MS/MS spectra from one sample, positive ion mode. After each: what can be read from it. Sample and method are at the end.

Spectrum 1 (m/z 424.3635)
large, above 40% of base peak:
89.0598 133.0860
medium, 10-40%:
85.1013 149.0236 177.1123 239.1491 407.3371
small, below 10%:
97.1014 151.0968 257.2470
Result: [M+NH4]+ of C22H46O6; probably Laureth-5, CCCCCCCCCCCCOCCOCCOCCOCCOCCO or a near isomer. Class: Organooxygen compounds. tR 660 s.
Structure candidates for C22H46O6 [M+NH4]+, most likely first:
Laureth-5, CCCCCCCCCCCCOCCOCCOCCOCCOCCO: 81%
none of these: 19%
Peak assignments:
407.3371 C22H47O6+ (loss of NH3)
239.1491 C10H23O6+ (loss of C12H27N)
151.0968 C6H15O4+
97.1014 C7H13+
85.1013 C6H13+

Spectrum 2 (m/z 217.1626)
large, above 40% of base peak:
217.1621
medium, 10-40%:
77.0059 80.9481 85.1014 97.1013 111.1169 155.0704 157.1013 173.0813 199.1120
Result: Best ion formula, uncertain: C12H25OS+. This spectrum alone may not be enough to confirm it. tR 542 s.

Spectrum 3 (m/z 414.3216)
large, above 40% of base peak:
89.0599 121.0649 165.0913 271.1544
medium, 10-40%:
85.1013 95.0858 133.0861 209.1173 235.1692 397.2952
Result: C23H44NO5+; most likely C23H40O5 as [M+NH4]+. No structure assigned. tR 651 s.
Structure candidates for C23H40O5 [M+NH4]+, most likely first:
CCCCCCC(C)(C)c1ccc(OCCOCCOCCOCCO)cc1: 30%
none of these: 70%
Peak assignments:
397.2952 C23H41O5+ (loss of NH3)
271.1544 C14H23O5+ (loss of C9H21N)
209.1173 C12H17O3+
165.0913 C10H13O2+
121.0649 C8H9O+
95.0858 C7H11+
85.1013 C6H13+

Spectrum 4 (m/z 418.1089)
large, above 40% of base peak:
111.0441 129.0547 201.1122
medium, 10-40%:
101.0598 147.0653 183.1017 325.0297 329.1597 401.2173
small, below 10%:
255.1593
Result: Tentative formulas, best first: C15H20N3O11+ (score 0.53, explains 81%). If right, neutral C15H19N3O11, [M+H]+. Under C15H20N3O11+: fragment formulas: 325.0297 C12H9N2O9+, 201.1122 C10H17O4+, 183.1017 C10H15O3+, 147.0653 C6H11O4+, 129.0547 C6H9O3+, 111.0441 C6H7O2+, 101.0598 C5H9O2+. tR 576 s.

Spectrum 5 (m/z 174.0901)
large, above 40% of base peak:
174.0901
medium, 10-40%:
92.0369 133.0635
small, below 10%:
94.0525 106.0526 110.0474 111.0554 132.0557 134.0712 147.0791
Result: Precursor loses HCN to 147.0791. Fragments with one fitting formula: 134.0712 C7H8N3+, 132.0557 C7H6N3+. tR 660 s.

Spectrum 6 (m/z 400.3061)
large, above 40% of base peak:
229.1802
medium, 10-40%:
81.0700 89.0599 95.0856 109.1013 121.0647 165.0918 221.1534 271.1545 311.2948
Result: C22H42NO5+; most likely C22H38O5 as [M+NH4]+. No structure assigned. tR 641 s.
Peak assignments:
311.2948 C20H39O2+ (loss of C2H3NO3)
271.1545 C14H23O5+ (loss of C8H19N)
229.1802 C13H25O3+ (loss of C9H17NO2)
165.0918 C10H13O2+
121.0647 C8H9O+
109.1013 C8H13+
95.0856 C7H11+
81.0700 C6H9+

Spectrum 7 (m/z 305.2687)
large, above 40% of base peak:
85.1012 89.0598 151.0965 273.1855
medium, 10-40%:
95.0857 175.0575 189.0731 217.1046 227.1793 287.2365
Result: Best ion formula, uncertain: C17H37O4+. tR 647 s.
Structure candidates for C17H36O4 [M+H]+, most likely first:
2-[2-(2-undecoxyethoxy)ethoxy]ethanol, CCCCCCCCCCCOCCOCCOCCO: 29%
none of these: 71%
Peak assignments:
151.0965 C6H15O4+ (loss of C11H22)
95.0857 C7H11+
85.1012 C6H13+

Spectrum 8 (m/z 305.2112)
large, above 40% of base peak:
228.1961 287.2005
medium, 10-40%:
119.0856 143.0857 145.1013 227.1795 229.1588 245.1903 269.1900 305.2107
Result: C19H29O3+; most likely C19H28O3 as [M+H]+. No structure assigned. tR 522 s.
Peak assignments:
305.2107 C19H29O3+ precursor
287.2005 C19H27O2+ (loss of H2O)
269.1900 C19H25O+ (loss of 2 H2O)
245.1903 C17H25O+ (loss of C2H4O2)
229.1588 C16H21O+ (loss of C3H8O2)
227.1795 C17H23+ (loss of C2H6O3)
145.1013 C11H13+ (loss of C8H16O3)
143.0857 C11H11+ (loss of C8H18O3)
119.0856 C9H11+ (loss of C10H18O3)

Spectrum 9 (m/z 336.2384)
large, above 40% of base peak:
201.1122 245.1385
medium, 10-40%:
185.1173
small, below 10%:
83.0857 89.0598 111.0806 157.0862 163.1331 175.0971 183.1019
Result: C16H34NO6+; most likely C16H30O6 as [M+NH4]+. No structure assigned. Much of the strong signal is not assigned to this ion. tR 540 s.

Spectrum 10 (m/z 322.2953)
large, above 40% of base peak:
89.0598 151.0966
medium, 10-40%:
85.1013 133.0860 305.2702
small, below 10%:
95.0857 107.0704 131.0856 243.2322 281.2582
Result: Tentatively 2-[2-(2-undecoxyethoxy)ethoxy]ethanol, CCCCCCCCCCCOCCOCCOCCO or a related isomer (C17H36O4, [M+NH4]+). Class: Organooxygen compounds. tR 647 s.
Structure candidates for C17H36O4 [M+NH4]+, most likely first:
2-[2-(2-undecoxyethoxy)ethoxy]ethanol, CCCCCCCCCCCOCCOCCOCCO: 67%
2-[2-[2-(9-methyldecoxy)ethoxy]ethoxy]ethanol, CC(C)CCCCCCCCOCCOCCOCCO: 7%
none of these: 26%
Peak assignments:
243.2322 C15H31O2+ (loss of C2H9NO2)
151.0966 C6H15O4+ (loss of C11H25N)
107.0704 C4H11O3+
95.0857 C7H11+
85.1013 C6H13+

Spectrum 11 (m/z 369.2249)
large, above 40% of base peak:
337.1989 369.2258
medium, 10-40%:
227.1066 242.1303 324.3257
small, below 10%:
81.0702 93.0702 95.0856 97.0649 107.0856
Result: C18H34NaO6+; most likely C18H34O6 as [M+Na]+. No structure assigned. tR 594 s.
Peak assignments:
369.2258 C18H34NaO6+ precursor
337.1989 C17H30NaO5+ (loss of CH4O)
107.0856 C8H11+
97.0649 C6H9O+
95.0856 C7H11+
93.0702 C7H9+
81.0702 C6H9+

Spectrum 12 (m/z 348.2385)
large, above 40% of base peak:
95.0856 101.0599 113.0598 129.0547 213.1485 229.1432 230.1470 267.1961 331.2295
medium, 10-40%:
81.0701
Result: Best ion formula, uncertain: C17H34NO6+. tR 622 s.
Peak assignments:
267.1961 C16H27O3+ (loss of CH7NO3)
229.1432 C12H21O4+ (loss of C5H13NO2)
213.1485 C12H21O3+ (loss of C5H13NO3)
129.0547 C6H9O3+
113.0598 C6H9O2+
101.0599 C5H9O2+
95.0856 C7H11+
81.0701 C6H9+

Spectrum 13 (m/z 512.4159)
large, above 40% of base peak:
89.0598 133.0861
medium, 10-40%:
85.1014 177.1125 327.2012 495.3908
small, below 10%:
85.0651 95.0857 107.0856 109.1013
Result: Tentatively Dodecylheptaglycol, CCCCCCCCCCCCOCCOCCOCCOCCOCCOCCOCCO or a related isomer (C26H54O8, [M+NH4]+). Class: Organooxygen compounds. tR 659 s.
Structure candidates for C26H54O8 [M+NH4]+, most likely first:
Dodecylheptaglycol, CCCCCCCCCCCCOCCOCCOCCOCCOCCOCCOCCO: 67%
none of these: 33%
Peak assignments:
495.3908 C26H55O8+ (loss of NH3)
327.2012 C14H31O8+ (loss of C12H27N)
177.1125 C8H17O4+
133.0861 C6H13O3+
109.1013 C8H13+
107.0856 C8H11+
95.0857 C7H11+
89.0598 C4H9O2+
85.1014 C6H13+
85.0651 C5H9O+

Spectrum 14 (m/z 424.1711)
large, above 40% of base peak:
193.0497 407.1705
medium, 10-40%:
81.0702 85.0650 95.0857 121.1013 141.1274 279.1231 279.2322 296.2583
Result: Fragments with one fitting formula: 141.1274 C9H17O+, 121.1013 C9H13+, 95.0857 C7H11+, 85.0650 C5H9O+, 81.0702 C6H9+. tR 609 s.

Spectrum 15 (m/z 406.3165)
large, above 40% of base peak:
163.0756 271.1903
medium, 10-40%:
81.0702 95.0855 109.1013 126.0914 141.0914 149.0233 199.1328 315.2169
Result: C21H44NO6+; most likely C21H40O6 as [M+NH4]+. No structure assigned. Class: Fatty Acyls. This scan alone may not settle the call. tR 633 s.
Structure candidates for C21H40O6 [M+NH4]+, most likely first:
CCCCOCCOCCOC(=O)CCCCCCCCCCCC(=O)O (in silico): 15%
none of these: 85%
Peak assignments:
199.1328 C11H19O3+
163.0756 C10H11O2+
141.0914 C8H13O2+
109.1013 C8H13+
95.0855 C7H11+
81.0702 C6H9+

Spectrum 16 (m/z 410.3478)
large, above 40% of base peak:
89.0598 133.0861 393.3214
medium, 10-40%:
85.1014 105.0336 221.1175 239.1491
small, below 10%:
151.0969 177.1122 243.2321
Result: Tentatively 2-[2-[2-[2-(2-undecoxyethoxy)ethoxy]ethoxy]ethoxy]ethanol, CCCCCCCCCCCOCCOCCOCCOCCOCCO or a related isomer (C21H44O6, [M+NH4]+). Class: Organooxygen compounds. tR 644 s.
Structure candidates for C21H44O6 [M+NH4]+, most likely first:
2-[2-[2-[2-(2-undecoxyethoxy)ethoxy]ethoxy]ethoxy]ethanol, CCCCCCCCCCCOCCOCCOCCOCCOCCO: 63%
CC(C)CCCCCCCCOCCOCCOCCOCCOCCO: 5%
none of these: 32%
Peak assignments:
393.3214 C21H45O6+ (loss of NH3)
239.1491 C10H23O6+ (loss of C11H25N)
151.0969 C6H15O4+
105.0336 C7H5O+
85.1014 C6H13+

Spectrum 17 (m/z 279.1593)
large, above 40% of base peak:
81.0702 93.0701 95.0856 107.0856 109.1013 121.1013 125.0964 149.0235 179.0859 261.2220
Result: C16H23O4+; most likely C16H22O4 as [M+H]+. No structure assigned. tR 621 s.
Peak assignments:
179.0859 C14H11+ (loss of C2H12O4)
149.0235 C8H5O3+ (loss of C8H18O)
125.0964 C8H13O+ (loss of C8H10O3)
121.1013 C9H13+ (loss of C7H10O4)
109.1013 C8H13+ (loss of C8H10O4)
107.0856 C8H11+ (loss of C8H12O4)
95.0856 C7H11+ (loss of C9H12O4)
93.0701 C7H9+ (loss of C9H14O4)
81.0702 C6H9+ (loss of C10H14O4)

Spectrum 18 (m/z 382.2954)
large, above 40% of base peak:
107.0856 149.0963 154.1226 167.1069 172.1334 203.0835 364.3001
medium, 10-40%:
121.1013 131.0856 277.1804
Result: Composition C22H40NO4+; not identified further. This scan alone may not settle the call. tR 592 s.
Peak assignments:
172.1334 C9H18NO2+
167.1069 C10H15O2+
154.1226 C9H16NO+
149.0963 C10H13O+
131.0856 C10H11+
121.1013 C9H13+
107.0856 C8H11+

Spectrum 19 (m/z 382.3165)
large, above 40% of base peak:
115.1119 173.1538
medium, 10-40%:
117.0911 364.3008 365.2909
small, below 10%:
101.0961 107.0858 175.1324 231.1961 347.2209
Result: Precursor loses NH3 to 365.2909. Fragments with one fitting formula: 173.1538 C10H21O2+, 117.0911 C6H13O2+, 115.1119 C7H15O+, 107.0858 C8H11+, 101.0961 C6H13O+. tR 588 s.

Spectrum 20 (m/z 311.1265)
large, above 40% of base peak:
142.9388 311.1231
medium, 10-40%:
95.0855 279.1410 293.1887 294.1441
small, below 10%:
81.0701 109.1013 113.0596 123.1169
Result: Fragments with one fitting formula: 123.1169 C9H15+, 113.0596 C6H9O2+, 109.1013 C8H13+, 95.0855 C7H11+, 81.0701 C6H9+. tR 649 s.

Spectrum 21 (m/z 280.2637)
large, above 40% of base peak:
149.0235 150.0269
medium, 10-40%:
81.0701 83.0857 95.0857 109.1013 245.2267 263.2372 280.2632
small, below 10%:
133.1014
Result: Best ion formula, uncertain: C18H34NO+. Much of the strong signal is not assigned to this ion. tR 637 s.

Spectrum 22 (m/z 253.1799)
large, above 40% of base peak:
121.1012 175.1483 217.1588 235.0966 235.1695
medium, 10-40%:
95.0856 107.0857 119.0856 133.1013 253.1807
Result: C15H25O3+; most likely C15H24O3 as [M+H]+. No structure assigned. tR 532 s.
Peak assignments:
253.1807 C15H25O3+ precursor
235.1695 C15H23O2+ (loss of H2O)
217.1588 C15H21O+ (loss of 2 H2O)
175.1483 C13H19+ (loss of C2H6O3)
133.1013 C10H13+ (loss of C5H12O3)
121.1012 C9H13+ (loss of C6H12O3)
119.0856 C9H11+ (loss of C6H14O3)
107.0857 C8H11+ (loss of C7H14O3)
95.0856 C7H11+ (loss of C8H14O3)

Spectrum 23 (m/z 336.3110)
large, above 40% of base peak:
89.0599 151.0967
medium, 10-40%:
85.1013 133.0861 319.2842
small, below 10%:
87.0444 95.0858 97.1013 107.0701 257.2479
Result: [M+NH4]+ of C18H38O4; probably Triethylene Glycol Monododecyl Ether, CCCCCCCCCCCCOCCOCCOCCO or a near isomer. Class: Organooxygen compounds. tR 663 s.
Structure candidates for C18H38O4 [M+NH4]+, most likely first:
Triethylene Glycol Monododecyl Ether, CCCCCCCCCCCCOCCOCCOCCO: 72%
2-[2-[2-(10-methylundecoxy)ethoxy]ethoxy]ethanol, CC(C)CCCCCCCCCOCCOCCOCCO: 6%
2-[2-[2-(3-methylundecoxy)ethoxy]ethoxy]ethanol, CCCCCCCCC(C)CCOCCOCCOCCO: 5%
2-[2-[2-(9-methylundecoxy)ethoxy]ethoxy]ethanol, CCC(C)CCCCCCCCOCCOCCOCCO: 4%
2-[2-[2-(5-methylundecoxy)ethoxy]ethoxy]ethanol, CCCCCCC(C)CCCCOCCOCCOCCO: 3%
none of these: 10%
Peak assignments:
319.2842 C18H39O4+ (loss of NH3)
257.2479 C16H33O2+ (loss of C2H9NO2)
151.0967 C6H15O4+ (loss of C12H27N)
97.1013 C7H13+
95.0858 C7H11+
85.1013 C6H13+

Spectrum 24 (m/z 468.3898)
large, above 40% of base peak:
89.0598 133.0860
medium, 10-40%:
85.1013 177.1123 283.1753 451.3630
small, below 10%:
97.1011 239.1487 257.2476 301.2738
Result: C24H54NO7+; most likely C24H50O7 as [M+NH4]+. No structure assigned. Class: Organooxygen compounds. tR 659 s.
Structure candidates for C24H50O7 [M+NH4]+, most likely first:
Hexaethylene glycol monododecyl ether, CCCCCCCCCCCCOCCOCCOCCOCCOCCOCCO: 38%
CCCCCCCCCCC(C)OCCOCCOCCOCCOCCOCCO (in silico): 5%
none of these: 57%
Peak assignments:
451.3630 C24H51O7+ (loss of NH3)
283.1753 C12H27O7+ (loss of C12H27N)
257.2476 C16H33O2+
85.1013 C6H13+

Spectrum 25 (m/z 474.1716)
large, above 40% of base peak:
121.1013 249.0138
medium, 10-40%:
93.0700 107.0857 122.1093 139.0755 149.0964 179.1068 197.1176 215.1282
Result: Tentative formulas, best first: C19H28N3O11+ (score 0.44, explains 92%). Fragments with one fitting formula: 149.0964 C10H13O+, 139.0755 C8H11O2+, 121.1013 C9H13+, 107.0857 C8H11+, 93.0700 C7H9+. tR 610 s.

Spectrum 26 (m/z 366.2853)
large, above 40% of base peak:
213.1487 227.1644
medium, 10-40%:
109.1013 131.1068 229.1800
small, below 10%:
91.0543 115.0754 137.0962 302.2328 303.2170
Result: Tentative formulas, best first: C18H40NO6+ (score 0.10, explains 63%). Fragments with one fitting formula: 131.1068 C7H15O2+, 109.1013 C8H13+. tR 612 s.

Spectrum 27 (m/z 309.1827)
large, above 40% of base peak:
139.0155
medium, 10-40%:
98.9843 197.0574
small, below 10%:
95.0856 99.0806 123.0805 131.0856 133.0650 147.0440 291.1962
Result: Best ion formula, uncertain: C14H30O5P+. tR 595 s.
Peak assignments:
197.0574 C6H14O5P+ (loss of C8H16)
139.0155 C3H8O4P+ (loss of C11H22O)
131.0856 C10H11+ (loss of C4H19O5P)
98.9843 H4O4P+

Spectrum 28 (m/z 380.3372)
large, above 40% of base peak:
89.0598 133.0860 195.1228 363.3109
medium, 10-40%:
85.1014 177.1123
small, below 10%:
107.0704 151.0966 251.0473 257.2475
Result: [M+NH4]+ of C20H42O5; probably 3,6,9,12-Tetraoxatetracosan-1-ol, CCCCCCCCCCCCOCCOCCOCCOCCO or a near isomer. Class: Organooxygen compounds. tR 660 s.
Structure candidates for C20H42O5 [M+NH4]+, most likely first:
3,6,9,12-Tetraoxatetracosan-1-ol, CCCCCCCCCCCCOCCOCCOCCOCCO: 83%
2-[2-[2-[2-(3-methylundecoxy)ethoxy]ethoxy]ethoxy]ethanol, CCCCCCCCC(C)CCOCCOCCOCCOCCO: 6%
none of these: 11%
Peak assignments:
363.3109 C20H43O5+ (loss of NH3)
195.1228 C8H19O5+ (loss of C12H27N)
151.0966 C6H15O4+
107.0704 C4H11O3+
85.1014 C6H13+

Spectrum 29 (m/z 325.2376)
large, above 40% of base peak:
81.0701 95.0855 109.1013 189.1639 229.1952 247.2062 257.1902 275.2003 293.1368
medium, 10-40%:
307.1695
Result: C19H33O4+; most likely C19H32O4 as [M+H]+. No structure assigned. tR 626 s.
Peak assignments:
275.2003 C18H27O2+ (loss of CH6O2)
257.1902 C18H25O+ (loss of CH8O3)
247.2062 C17H27O+ (loss of C2H6O3)
229.1952 C17H25+ (loss of C2H8O4)
189.1639 C14H21+ (loss of C5H12O4)
109.1013 C8H13+
95.0855 C7H11+
81.0701 C6H9+

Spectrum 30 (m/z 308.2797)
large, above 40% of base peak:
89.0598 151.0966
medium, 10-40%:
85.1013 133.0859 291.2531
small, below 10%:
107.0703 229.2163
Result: Tentatively 2-[2-(2-decoxyethoxy)ethoxy]ethanol, CCCCCCCCCCOCCOCCOCCO or a related isomer (C16H34O4, [M+NH4]+). Class: Organooxygen compounds. tR 626 s.
Structure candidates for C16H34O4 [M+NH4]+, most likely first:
2-[2-(2-decoxyethoxy)ethoxy]ethanol, CCCCCCCCCCOCCOCCOCCO: 56%
2-[2-[2-(8-methylnonoxy)ethoxy]ethoxy]ethanol, CC(C)CCCCCCCOCCOCCOCCO: 11%
none of these: 33%
Peak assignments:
291.2531 C16H35O4+ (loss of NH3)
151.0966 C6H15O4+ (loss of C10H23N)
107.0703 C4H11O3+
85.1013 C6H13+

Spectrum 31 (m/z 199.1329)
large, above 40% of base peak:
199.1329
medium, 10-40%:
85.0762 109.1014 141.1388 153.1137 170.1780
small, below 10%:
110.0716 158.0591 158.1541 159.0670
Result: Best ion formula, uncertain: C11H19O3+. tR 665 s.

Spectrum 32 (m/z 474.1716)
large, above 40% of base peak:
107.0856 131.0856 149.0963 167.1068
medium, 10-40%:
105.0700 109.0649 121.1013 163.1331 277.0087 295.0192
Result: Fragments with one fitting formula: 163.1331 C8H19O3+, 149.0963 C10H13O+, 131.0856 C10H11+, 121.1013 C9H13+, 109.0649 C7H9O+, 107.0856 C8H11+, 105.0700 C8H9+. tR 625 s.

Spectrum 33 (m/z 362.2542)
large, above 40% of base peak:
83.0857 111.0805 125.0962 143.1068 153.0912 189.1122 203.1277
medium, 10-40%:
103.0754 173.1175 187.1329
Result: C18H36NO6+; most likely C18H32O6 as [M+NH4]+. No structure assigned. Class: Fatty Acyls. tR 625 s.
Peak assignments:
203.1277 C10H19O4+ (loss of C8H17NO2)
189.1122 C9H17O4+ (loss of C9H19NO2)
187.1329 C10H19O3+ (loss of C8H17NO3)
173.1175 C9H17O3+ (loss of C9H19NO3)
153.0912 C9H13O2+
143.1068 C8H15O2+
125.0962 C8H13O+
111.0805 C7H11O+
103.0754 C5H11O2+
83.0857 C6H11+

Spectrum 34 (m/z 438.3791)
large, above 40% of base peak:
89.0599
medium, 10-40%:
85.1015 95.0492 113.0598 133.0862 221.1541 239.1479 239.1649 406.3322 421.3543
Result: Tentatively 2-[2-[2-[2-(2-tridecoxyethoxy)ethoxy]ethoxy]ethoxy]ethanol, CCCCCCCCCCCCCOCCOCCOCCOCCOCCO or a related isomer (C23H48O6, [M+NH4]+). Class: Organooxygen compounds. tR 665 s.
Structure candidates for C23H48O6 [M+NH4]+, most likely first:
2-[2-[2-[2-(2-tridecoxyethoxy)ethoxy]ethoxy]ethoxy]ethanol, CCCCCCCCCCCCCOCCOCCOCCOCCOCCO: 14%
none of these: 86%
Peak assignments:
421.3543 C23H49O6+ (loss of NH3)
239.1649 C14H23O3+ (loss of C9H29NO3)
221.1541 C14H21O2+
113.0598 C6H9O2+
95.0492 C6H7O+
85.1015 C6H13+

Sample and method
Source given for the study: environmental samples
Acquired on: Q Exactive
This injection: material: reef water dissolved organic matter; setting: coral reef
Dataset: Moorea2021 Diel PearlJam Recharge
